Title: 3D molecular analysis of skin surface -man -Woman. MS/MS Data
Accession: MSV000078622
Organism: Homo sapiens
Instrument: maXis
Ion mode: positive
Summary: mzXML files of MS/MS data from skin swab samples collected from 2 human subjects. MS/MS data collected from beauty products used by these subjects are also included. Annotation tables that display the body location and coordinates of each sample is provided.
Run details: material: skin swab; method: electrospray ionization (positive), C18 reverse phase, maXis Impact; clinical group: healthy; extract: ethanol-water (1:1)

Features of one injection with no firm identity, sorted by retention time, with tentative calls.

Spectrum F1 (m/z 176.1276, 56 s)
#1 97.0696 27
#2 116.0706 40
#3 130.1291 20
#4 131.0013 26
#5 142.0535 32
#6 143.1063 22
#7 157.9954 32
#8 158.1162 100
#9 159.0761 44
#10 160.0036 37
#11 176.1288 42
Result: Ion formula probably C8H18NO3+.

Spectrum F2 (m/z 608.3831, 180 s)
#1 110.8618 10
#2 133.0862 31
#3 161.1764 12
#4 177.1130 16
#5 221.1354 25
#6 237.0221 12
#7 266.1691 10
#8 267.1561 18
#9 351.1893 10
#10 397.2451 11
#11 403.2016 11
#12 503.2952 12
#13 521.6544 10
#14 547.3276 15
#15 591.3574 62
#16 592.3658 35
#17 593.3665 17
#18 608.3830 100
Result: Ion formula probably C26H58NO14+. This ion alone may not settle the call.

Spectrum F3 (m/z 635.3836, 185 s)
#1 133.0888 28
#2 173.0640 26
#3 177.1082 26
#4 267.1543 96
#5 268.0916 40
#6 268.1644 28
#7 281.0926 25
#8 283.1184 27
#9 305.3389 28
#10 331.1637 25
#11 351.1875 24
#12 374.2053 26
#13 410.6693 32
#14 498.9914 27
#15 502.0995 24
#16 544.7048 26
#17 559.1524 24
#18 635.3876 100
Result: Ion formula probably C28H59O15+. The call may need more than this one scan. Some main peaks are unassigned, so the spectrum may be mixed.

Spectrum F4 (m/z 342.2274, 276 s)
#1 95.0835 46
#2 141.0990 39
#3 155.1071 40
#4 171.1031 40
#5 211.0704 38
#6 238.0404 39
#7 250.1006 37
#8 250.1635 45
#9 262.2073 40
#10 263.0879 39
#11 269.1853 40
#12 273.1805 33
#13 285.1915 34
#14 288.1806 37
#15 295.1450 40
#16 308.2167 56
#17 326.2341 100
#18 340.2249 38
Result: Ion formula probably C18H32NO5+. Some main peaks are unassigned, so the spectrum may be mixed.
